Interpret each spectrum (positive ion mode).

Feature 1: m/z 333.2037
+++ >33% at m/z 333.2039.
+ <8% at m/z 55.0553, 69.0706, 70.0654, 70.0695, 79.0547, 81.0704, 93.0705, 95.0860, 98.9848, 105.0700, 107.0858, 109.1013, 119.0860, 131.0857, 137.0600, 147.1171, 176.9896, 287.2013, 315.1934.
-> Precursor loses H2O to 315.1934. Fragments with one fitting formula: 147.1171 C11H15+, 131.0857 C10H11+, 119.0860 C9H11+, 109.1013 C8H13+, 107.0858 C8H11+, 105.0700 C8H9+, 95.0860 C7H11+, 93.0705 C7H9+, 81.0704 C6H9+, 79.0547 C6H7+, 70.0654 C4H8N+. Often a marker: 70.0654 (proline immonium); isomers are possible. No confident formula. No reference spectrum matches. Energy setting: 27.5.

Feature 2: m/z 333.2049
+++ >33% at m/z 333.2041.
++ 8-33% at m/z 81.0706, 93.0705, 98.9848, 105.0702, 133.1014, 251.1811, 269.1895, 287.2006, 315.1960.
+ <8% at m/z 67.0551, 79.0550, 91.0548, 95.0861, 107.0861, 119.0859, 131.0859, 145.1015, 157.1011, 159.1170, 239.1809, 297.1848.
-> Precursor loses H2O to 315.1960, 2 H2O to 297.1848, CH2O2 to 287.2006, CH2O2 + H2O to 269.1895. Fragments with one fitting formula: 159.1170 C12H15+, 145.1015 C11H13+, 133.1014 C10H13+, 131.0859 C10H11+, 119.0859 C9H11+, 107.0861 C8H11+, 105.0702 C8H9+, 95.0861 C7H11+, 93.0705 C7H9+, 91.0548 C7H7+, 81.0706 C6H9+. Often a marker: 91.0548 (benzyl or tropylium); isomers are possible. No confident formula. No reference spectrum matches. Energy setting: 27.5.

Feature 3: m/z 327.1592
+++ >33% at m/z 55.0551 [C4H7+], 83.0498 [C5H7O+], 98.9847, 181.1012 [C14H13+].
++ 8-33% at m/z 165.0700 [C13H9+], 166.0779 [C13H10+•], 174.9924, 227.1066 [C15H15O2+].
+ <8% at m/z 97.0653, 141.0698 [C11H9+], 142.0778, 143.0857, 153.0700 [C12H9+], 155.0857 [C12H11+], 168.0933, 183.1171 [C14H15+], 199.1117, 207.0804, 209.0963 [C15H13O+], 241.1222, 283.1693 [C19H23O2+ (CO2 lost)], 327.1583 [C20H23O4+ (precursor)].
-> Ion formula C20H23O4+; adduct and structure open. Energy setting: 27.5.

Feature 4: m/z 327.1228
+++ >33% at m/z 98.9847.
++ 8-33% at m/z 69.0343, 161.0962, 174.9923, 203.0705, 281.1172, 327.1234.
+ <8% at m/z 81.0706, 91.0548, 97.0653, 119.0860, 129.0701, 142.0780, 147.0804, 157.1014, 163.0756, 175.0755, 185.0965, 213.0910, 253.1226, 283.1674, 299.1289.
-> Tentative composition C19H19O5+. Some main peaks are unassigned, so the spectrum may be mixed. Energy setting: 27.5.

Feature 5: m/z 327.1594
+++ >33% at m/z 98.9847, 137.0599 [C8H9O2+].
++ 8-33% at m/z 103.0548 [C8H7+], 131.0494 [C9H7O+], 133.0651 [C9H9O+], 163.0756 [C10H11O2+], 174.9924.
+ <8% at m/z 89.0603, 91.0549, 105.0704 [C8H9+], 107.0496, 121.0652, 122.0368, 135.0807 [C9H11O+], 145.0651, 151.0755 [C9H11O2+], 175.0757, 182.0498, 208.0289, 295.1329 [C19H19O3+ (CH4O lost)], 327.1557.
-> Ion formula C20H23O4+; adduct and structure open. Energy setting: 27.5.
Candidates, with the chance of each: Secoisolariciresinol, COc1cc(CC(CO)C(CO)Cc2ccc(O)c(OC)c2)ccc1O as [M+H-2H2O]+: 30%; CC=Cc1cc(OC)c2c(c1)C(C)C(c1ccc(O)c(OC)c1)O2 as [M+H]+: 5%; none of these: 65%

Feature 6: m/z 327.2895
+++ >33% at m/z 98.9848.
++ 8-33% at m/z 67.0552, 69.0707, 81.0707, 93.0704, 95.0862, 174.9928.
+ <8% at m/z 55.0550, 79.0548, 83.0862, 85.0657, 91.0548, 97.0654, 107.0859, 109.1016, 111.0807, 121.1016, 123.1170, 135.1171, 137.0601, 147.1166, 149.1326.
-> Ion C20H39O3+, likely [M+H]+ of C20H38O3; structure open. Some main peaks are unassigned, so the spectrum may be mixed. Energy setting: 27.5.

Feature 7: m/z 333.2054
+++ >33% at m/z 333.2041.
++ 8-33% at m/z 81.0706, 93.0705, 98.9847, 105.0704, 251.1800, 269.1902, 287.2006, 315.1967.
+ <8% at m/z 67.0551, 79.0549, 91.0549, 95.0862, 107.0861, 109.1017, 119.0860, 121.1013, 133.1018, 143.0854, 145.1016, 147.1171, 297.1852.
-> Precursor loses H2O to 315.1967, 2 H2O to 297.1852, CH2O2 to 287.2006, CH2O2 + H2O to 269.1902. Fragments with one fitting formula: 147.1171 C11H15+, 145.1016 C11H13+, 133.1018 C10H13+, 121.1013 C9H13+, 119.0860 C9H11+, 109.1017 C8H13+, 107.0861 C8H11+, 105.0704 C8H9+, 95.0862 C7H11+, 93.0705 C7H9+, 91.0549 C7H7+, 81.0706 C6H9+, 79.0549 C6H7+. Often a marker: 91.0549 (benzyl or tropylium); isomers are possible. No confident formula. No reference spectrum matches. Energy setting: 27.5.

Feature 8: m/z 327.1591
+++ >33% at m/z 55.0551 [C4H7+], 83.0498 [C5H7O+], 98.9847, 181.1013 [C14H13+].
++ 8-33% at m/z 129.0702 [C10H9+], 141.0699 [C11H9+], 153.0701 [C12H9+], 155.0857 [C12H11+], 165.0701 [C13H9+], 166.0779 [C13H10+•], 174.9921, 227.1069 [C15H15O2+].
+ <8% at m/z 70.0677, 91.0548 [C7H7+], 105.0704 [C8H9+], 128.0621, 143.0859 [C11H11+], 167.0860 [C13H11+], 199.1119 [C14H15O+], 209.0961 [C15H13O+], 267.2105, 283.1689.
-> Ion formula C20H23O4+; adduct and structure open. Energy setting: 27.5.

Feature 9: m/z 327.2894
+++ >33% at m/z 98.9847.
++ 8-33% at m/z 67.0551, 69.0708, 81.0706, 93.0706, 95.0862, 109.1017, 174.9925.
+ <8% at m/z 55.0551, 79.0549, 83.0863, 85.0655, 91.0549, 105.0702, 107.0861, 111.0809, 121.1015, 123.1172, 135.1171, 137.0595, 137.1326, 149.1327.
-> Ion C20H39O3+, likely [M+H]+ of C20H38O3; structure open. Some main peaks are unassigned, so the spectrum may be mixed. Energy setting: 27.5.

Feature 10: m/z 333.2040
+++ >33% at m/z 333.2039 [C18H30NaO4+ (precursor)].
++ 8-33% at m/z 98.9847.
+ <8% at m/z 55.0550 [C4H7+], 67.0550 [C5H7+], 71.0498 [C4H7O+], 79.0548 [C6H7+], 81.0706 [C6H9+], 91.0547 [C7H7+], 93.0706 [C7H9+], 95.0862 [C7H11+], 105.0704 [C8H9+], 107.0860 [C8H11+], 109.0653 [C7H9O+], 109.1017 [C8H13+], 119.0857 [C9H11+], 121.1015 [C9H13+], 127.1122 [C8H15O+], 133.1016 [C10H13+], 143.0855 [C11H11+], 147.1169 [C11H15+], 159.1165 [C12H15+], 235.1316 [C12H20NaO3+ (C6H10O lost)].
-> Ion C18H30NaO4+, likely [M+Na]+ of C18H30O4; structure open. Energy setting: 27.5.

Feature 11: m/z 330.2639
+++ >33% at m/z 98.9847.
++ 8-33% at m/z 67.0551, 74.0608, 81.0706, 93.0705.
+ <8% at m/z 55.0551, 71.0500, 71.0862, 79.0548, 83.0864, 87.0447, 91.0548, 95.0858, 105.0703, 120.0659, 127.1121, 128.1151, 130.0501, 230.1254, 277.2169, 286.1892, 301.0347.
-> Ion C18H36NO4+, likely [M+NH4]+ of C18H32O4; structure open. Some main peaks are unassigned, so the spectrum may be mixed. Energy setting: 27.5.

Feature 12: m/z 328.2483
+++ >33% at m/z 98.9847.
++ 8-33% at m/z 55.0552 [C4H7+], 67.0550 [C5H7+], 69.0708 [C5H9+], 69.9324, 79.0549 [C6H7+], 81.0707 [C6H9+], 91.0549 [C7H7+], 93.0705 [C7H9+], 95.0862 [C7H11+], 105.0703 [C8H9+], 107.0858 [C8H11+], 109.1016 [C8H13+], 119.0857 [C9H11+], 133.0651 [C9H9O+], 203.1067, 229.1225, 243.1379, 273.1487, 275.2014 [C18H27O2+ (2 H2O + NH3 lost)], 284.1738, 285.1841.
-> Ion C18H34NO4+, likely [M+NH4]+ of C18H30O4; structure open. Energy setting: 27.5.

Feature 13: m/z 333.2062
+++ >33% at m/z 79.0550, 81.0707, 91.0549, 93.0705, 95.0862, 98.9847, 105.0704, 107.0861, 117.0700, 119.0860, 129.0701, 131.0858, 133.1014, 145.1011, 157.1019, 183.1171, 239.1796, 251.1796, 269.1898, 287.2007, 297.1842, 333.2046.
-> Precursor loses CH2O2 to 287.2007, CH2O2 + H2O to 269.1898. Fragments with one fitting formula: 157.1019 C12H13+, 133.1014 C10H13+, 131.0858 C10H11+, 129.0701 C10H9+, 119.0860 C9H11+, 117.0700 C9H9+, 107.0861 C8H11+, 105.0704 C8H9+, 95.0862 C7H11+, 93.0705 C7H9+, 91.0549 C7H7+, 79.0550 C6H7+. Often a marker: 91.0549 (benzyl or tropylium); isomers are possible. No confident formula. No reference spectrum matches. Energy setting: 27.5.

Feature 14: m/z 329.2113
+++ >33% at m/z 98.9847, 197.1328 [C15H17+].
++ 8-33% at m/z 71.0499 [C4H7O+], 107.0861 [C8H11+], 125.0964 [C8H13O+], 127.1120 [C8H15O+], 159.1172 [C12H15+], 169.1015 [C13H13+], 225.1281 [C16H17O+], 243.1379 [C16H19O2+ (C5H10O lost)], 329.2109 [C21H29O3+ (precursor)].
+ <8% at m/z 93.0706 [C7H9+], 109.1019 [C8H13+], 119.0860 [C9H11+], 147.0810 [C10H11O+], 157.1018 [C12H13+], 168.0935, 174.9923, 185.1323 [C14H17+], 283.2056 [C20H27O+ (CH2O2 lost)], 293.1904 [C21H25O+ (2 H2O lost)], 311.2000.
-> Ion formula C21H29O3+; adduct and structure open. Energy setting: 27.5.

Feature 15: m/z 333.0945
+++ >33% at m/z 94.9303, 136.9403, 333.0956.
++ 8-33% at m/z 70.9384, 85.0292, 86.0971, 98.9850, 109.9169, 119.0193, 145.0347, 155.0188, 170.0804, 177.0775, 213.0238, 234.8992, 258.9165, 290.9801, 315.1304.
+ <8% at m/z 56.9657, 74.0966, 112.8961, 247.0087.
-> Fragments with one fitting formula: 86.0971 C5H12N+, 74.0966 C4H12N+. No confident formula. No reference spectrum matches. Energy setting: 27.5.

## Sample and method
Source given for the study: Helianthus annuus
Acquired on: Q Exactive
Title: Reference metabolome of Helianthus annuus, several tissues, redundant spectra removed
